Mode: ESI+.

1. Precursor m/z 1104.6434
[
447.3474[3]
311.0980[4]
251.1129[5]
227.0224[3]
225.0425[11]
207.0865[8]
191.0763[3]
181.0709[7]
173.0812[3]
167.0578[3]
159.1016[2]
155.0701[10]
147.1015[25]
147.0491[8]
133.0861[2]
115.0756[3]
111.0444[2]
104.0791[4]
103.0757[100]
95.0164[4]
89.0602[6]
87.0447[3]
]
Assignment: By mass alone: 103.0757 C5H11O2+, 89.0602 C4H9O2+. Retention time: 468 s.

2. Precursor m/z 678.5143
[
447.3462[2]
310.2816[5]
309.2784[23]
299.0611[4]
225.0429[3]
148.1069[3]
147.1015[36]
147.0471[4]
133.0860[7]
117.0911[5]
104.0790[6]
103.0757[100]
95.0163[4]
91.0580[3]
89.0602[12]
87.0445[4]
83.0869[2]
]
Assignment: By mass alone: 103.0757 C5H11O2+, 89.0602 C4H9O2+. Retention time: 539 s.

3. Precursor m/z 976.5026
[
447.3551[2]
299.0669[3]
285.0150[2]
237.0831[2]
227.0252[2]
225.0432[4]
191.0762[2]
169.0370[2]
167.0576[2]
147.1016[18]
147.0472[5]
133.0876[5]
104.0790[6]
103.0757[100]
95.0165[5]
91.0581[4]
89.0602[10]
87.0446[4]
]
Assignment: By mass alone: 103.0757 C5H11O2+, 89.0602 C4H9O2+. Retention time: 614 s.

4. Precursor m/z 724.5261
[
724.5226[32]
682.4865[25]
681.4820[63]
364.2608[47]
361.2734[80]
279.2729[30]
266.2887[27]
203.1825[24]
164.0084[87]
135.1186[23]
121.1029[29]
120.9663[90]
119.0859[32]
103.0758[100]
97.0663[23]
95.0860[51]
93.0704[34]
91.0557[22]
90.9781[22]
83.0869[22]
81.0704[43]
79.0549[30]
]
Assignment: Likely the lipid PE O-34:2 (C39H76NO7P, [M+Na]+). This ion alone may not settle the call. Retention time: 650 s.
Peaks:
m/z 79.0549 C6H7+
m/z 81.0704 C6H9+
m/z 93.0704 C7H9+
m/z 95.0860 C7H11+
m/z 103.0758 C5H11O2+
m/z 119.0859 C9H11+
m/z 164.0084 C2H8NNaO4P+
m/z 681.4820 C37H71NaO7P+ (loss of C2H5N)
m/z 724.5226 precursor

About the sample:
Source: Homo sapiens
MS platform: Q Exactive
Study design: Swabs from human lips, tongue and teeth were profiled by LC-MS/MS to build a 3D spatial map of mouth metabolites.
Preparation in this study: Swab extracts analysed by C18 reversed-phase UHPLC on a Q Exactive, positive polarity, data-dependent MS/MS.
Method: C18 RP-UHPLC, Q Exactive, positive mode
Material: mouth swab
Data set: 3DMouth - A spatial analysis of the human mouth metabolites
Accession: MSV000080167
